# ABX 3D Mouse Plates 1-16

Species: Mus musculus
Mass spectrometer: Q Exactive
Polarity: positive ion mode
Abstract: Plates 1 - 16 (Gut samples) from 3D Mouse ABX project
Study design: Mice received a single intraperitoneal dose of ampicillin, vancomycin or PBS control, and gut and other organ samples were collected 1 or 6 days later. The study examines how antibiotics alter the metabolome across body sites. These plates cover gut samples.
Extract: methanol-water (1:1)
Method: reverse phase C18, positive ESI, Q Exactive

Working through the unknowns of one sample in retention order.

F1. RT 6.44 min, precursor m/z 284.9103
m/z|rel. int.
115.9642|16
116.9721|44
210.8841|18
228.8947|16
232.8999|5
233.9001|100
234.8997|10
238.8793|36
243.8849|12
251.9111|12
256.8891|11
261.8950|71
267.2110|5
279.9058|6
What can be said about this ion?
Likely inorganic or metal-containing ion. (p = 0.80)

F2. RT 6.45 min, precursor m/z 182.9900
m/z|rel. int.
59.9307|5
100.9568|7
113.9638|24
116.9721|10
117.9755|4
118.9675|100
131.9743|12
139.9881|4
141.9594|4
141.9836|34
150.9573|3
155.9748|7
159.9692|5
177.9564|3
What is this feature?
Likely inorganic or metal-containing ion. (p = 0.80)

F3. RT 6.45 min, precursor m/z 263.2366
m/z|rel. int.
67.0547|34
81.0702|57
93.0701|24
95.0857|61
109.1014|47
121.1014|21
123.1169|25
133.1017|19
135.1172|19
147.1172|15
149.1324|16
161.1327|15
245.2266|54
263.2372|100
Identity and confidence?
The ion is C18H31O+. Likely class: Fatty Acyls. (p = 1.00).
Peak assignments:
67.0547 C5H7+
81.0702 C6H9+
93.0701 C7H9+
95.0857 C7H11+
109.1014 C8H13+
121.1014 C9H13+
123.1169 C9H15+
133.1017 C10H13+
135.1172 C10H15+
147.1172 C11H15+
149.1324 C11H17+
161.1327 C12H17+
245.2266 C18H29+
263.2372 C18H31O+ (precursor)

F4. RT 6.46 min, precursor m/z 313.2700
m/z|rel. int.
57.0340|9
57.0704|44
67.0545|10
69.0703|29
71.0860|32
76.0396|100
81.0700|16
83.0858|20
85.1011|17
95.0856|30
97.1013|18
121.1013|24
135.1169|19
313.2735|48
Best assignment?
Small ions: 97.1013 C7H13+, 95.0856 C7H11+, 85.1011 C6H13+, 83.0858 C6H11+, 81.0700 C6H9+, 76.0396 C2H6NO2+, 71.0860 C5H11+, 69.0703 C5H9+, 67.0545 C5H7+, 57.0704 C4H9+, 57.0340 C3H5O+.

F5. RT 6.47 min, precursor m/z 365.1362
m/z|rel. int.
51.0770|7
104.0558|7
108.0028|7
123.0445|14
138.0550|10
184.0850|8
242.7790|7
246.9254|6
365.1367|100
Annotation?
Best ion formula, uncertain: C20H22NaO5+. A better scan would help confirm this.

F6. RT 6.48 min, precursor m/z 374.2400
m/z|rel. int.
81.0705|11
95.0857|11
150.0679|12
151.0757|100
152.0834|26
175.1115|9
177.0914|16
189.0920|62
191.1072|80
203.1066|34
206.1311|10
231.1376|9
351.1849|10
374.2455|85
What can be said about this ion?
Small ions: 95.0857 C7H11+, 81.0705 C6H9+.

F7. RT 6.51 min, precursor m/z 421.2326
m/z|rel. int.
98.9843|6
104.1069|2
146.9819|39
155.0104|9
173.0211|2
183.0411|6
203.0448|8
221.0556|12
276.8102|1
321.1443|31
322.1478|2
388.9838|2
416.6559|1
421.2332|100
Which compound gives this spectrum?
[M+Na]+ of C18H39O7P, probably Tri(butoxyethyl)phosphate, CCCCOCCOP(=O)(OCCOCCCC)OCCOCCCC. Likely class: Organic phosphoric acids and derivatives. (p = 0.84).
Peak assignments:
146.9819 C2H5NaO4P+
203.0448 C6H13NaO4P+
221.0556 C6H15NaO5P+
321.1443 C12H27NaO6P+
421.2332 C18H39NaO7P+ (precursor)
Candidates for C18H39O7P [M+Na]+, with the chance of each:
Tri(butoxyethyl)phosphate, CCCCOCCOP(=O)(OCCOCCCC)OCCOCCCC: 84%
tris[2-(2-methylpropoxy)ethyl] phosphate, CC(C)COCCOP(=O)(OCCOCC(C)C)OCCOCC(C)C: 3%
other: 13%

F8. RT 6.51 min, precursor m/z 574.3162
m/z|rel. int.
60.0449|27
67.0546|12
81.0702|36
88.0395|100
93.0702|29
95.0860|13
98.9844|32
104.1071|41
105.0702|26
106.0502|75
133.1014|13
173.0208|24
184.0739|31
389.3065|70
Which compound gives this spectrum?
Tentatively the lipid LPS 22:4 (C28H48NO9P, [M+H]+). (p = 0.67).
Peak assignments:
60.0449 C2H6NO+
67.0546 C5H7+
81.0702 C6H9+
88.0395 C3H6NO2+
93.0702 C7H9+
95.0860 C7H11+
98.9844 H4O4P+
104.1071 C5H14NO+
105.0702 C8H9+
106.0502 C3H8NO3+
133.1014 C10H13+
173.0208 C3H10O6P+
184.0739 C5H15NO4P+
389.3065 C25H41O3+
